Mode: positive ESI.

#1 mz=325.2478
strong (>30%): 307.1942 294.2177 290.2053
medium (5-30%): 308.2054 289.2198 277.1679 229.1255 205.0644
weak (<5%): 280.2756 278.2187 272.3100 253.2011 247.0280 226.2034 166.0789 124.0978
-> Ion formula probably C18H33N2O3+. This scan alone may not settle the call. Much of the strong signal is not assigned to this ion. Eluted at 877 s.

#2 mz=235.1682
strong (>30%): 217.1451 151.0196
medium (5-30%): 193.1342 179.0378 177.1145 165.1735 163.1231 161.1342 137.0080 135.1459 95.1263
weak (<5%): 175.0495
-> Ion formula probably C15H23O2+. This scan alone may not settle the call. Much of the strong signal is not assigned to this ion. Eluted at 882 s.

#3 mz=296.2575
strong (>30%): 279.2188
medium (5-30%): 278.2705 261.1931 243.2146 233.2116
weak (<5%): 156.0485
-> Ion formula C18H34NO2+; adduct and structure open. This scan alone may not settle the call. Eluted at 884 s.

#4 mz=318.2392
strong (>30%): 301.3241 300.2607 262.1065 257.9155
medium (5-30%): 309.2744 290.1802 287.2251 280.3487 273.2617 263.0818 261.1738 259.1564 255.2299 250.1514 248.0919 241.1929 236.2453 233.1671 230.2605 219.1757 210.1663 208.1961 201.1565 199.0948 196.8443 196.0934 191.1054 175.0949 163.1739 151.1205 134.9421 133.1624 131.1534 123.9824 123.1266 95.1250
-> Ion formula C18H33NNaO2+; adduct and structure open. Another ion of the same compound would help confirm this. Much of the strong signal is not assigned to this ion. Eluted at 885 s.

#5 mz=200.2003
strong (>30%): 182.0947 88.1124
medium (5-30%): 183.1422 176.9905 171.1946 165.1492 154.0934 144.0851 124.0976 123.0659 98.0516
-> C12H26NO+; most likely C12H25NO as [M+H]+. No structure assigned. Much of the strong signal is not assigned to this ion. Eluted at 886 s.

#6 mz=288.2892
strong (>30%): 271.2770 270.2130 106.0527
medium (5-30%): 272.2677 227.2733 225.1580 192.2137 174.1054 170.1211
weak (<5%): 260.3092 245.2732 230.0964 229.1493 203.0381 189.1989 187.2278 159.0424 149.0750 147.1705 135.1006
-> Ion formula probably C17H38NO2+. Much of the strong signal is not assigned to this ion. Eluted at 895 s.

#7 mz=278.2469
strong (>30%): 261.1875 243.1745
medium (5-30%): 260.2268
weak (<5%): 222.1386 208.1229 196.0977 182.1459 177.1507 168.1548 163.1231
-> Ion formula C18H32NO+; adduct and structure open. This scan alone may not settle the call. Much of the strong signal is not assigned to this ion. Eluted at 896 s.

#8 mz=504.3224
strong (>30%): 431.2339 [C25H36O4P+ (C4H11N lost)] 375.1716 [C21H28O4P+]
medium (5-30%): 487.2959 [C29H44O4P+ (NH3 lost)] 448.1716
weak (<5%): 504.3259 [C29H47NO4P+ (precursor)] 319.1081 [C17H20O4P+] 128.9529
-> Ion formula probably C29H47NO4P+. Confidence 0.59. Eluted at 899 s.
Possible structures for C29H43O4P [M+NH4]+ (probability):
CC(C)(C)c1cc2c(c(C(C)(C)C)c1)OP(=O)(O)Oc1c(cc(C(C)(C)C)cc1C(C)(C)C)C2 (47%)
something else (53%)

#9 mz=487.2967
strong (>30%): 375.1716 [C21H28O4P+] 319.1088 [C17H20O4P+]
medium (5-30%): 263.0461 [C13H12O4P+] 210.1100
-> [M+H]+ of C29H43O4P; best candidate, uncertain: CC(C)(C)c1cc2c(c(C(C)(C)C)c1)OP(=O)(O)Oc1c(cc(C(C)(C)C)cc1C(C)(C)C)C2. Likely class: Organic phosphoric acids and derivatives. Confidence 0.53. Eluted at 903 s.
Possible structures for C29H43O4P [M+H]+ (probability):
CC(C)(C)c1cc2c(c(C(C)(C)C)c1)OP(=O)(O)Oc1c(cc(C(C)(C)C)cc1C(C)(C)C)C2 (53%)
CC(C)(C)c1ccc2c(C(C)(C)C)c1Cc1c(C(C)(C)C)ccc(c1C(C)(C)C)OP(=O)(O)O2 (4%)
COP1(=O)Oc2c(cc(C(C)(C)C)cc2C(C)(C)C)-c2cc(C(C)(C)C)cc(C(C)(C)C)c2O1 (4%)
CC(C)(C)c1cc2c(c(C(C)(C)C)c1)Cc1c(cc(C(C)(C)C)cc1C(C)(C)C)OP(=O)(O)O2 (4%)
something else (35%)

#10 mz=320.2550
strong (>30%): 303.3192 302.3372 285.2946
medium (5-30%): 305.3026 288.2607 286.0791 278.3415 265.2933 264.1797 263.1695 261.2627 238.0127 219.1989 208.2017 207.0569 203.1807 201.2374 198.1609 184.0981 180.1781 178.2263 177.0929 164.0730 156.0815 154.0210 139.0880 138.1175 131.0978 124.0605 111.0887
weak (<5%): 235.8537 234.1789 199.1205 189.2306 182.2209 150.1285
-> Ion formula probably C18H35NNaO2+. Another ion of the same compound would help confirm this. Much of the strong signal is not assigned to this ion. Eluted at 916 s.

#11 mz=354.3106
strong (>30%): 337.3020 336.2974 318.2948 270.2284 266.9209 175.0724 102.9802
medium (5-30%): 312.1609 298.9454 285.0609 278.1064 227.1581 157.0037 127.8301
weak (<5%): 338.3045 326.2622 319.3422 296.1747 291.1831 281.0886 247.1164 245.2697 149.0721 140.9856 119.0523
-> Likely siloxane background ion. This scan alone may not settle the call. Confidence 0.93. Eluted at 919 s.

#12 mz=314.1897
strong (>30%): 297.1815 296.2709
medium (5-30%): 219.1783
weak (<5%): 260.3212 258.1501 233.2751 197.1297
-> Ion formula probably C23H24N+. Another ion of the same compound would help confirm this. Much of the strong signal is not assigned to this ion. Eluted at 925 s.

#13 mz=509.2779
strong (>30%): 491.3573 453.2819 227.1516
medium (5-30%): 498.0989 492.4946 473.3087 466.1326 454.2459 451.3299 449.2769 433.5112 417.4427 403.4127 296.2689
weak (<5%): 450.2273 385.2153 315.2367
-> Ion formula C29H43NaO4P+; adduct and structure open. Another ion of the same compound would help confirm this. Eluted at 927 s.

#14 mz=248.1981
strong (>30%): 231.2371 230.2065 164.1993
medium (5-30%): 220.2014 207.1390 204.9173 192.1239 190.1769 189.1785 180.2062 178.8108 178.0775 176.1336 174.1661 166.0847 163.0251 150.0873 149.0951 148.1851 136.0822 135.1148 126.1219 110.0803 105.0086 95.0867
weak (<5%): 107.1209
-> Ion formula C14H27NNaO+; adduct and structure open. Another ion of the same compound would help confirm this. Much of the strong signal is not assigned to this ion. Eluted at 931 s.

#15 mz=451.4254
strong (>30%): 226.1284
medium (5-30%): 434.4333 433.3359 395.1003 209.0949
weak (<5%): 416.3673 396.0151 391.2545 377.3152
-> Ion formula probably C28H55N2O2+. Another ion of the same compound would help confirm this. Much of the strong signal is not assigned to this ion. Eluted at 934 s.

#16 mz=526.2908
strong (>30%): 509.4283 385.3109 [C26H41O2+]
medium (5-30%): 508.4022 227.1566
weak (<5%): 341.3354
-> Ion formula C27H45NO7P+; adduct and structure open. Likely class: Glycerophospholipids. This scan alone may not settle the call. Confidence 0.90. Eluted at 937 s.

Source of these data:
Sample origin: Homo sapiens
Instrument: LTQ Orbitrap Velos
Treatment: mock infection
Material: Calu-3 2B4 cells
Method: lipidomics, positive mode
Time: 3 hours
Dataset: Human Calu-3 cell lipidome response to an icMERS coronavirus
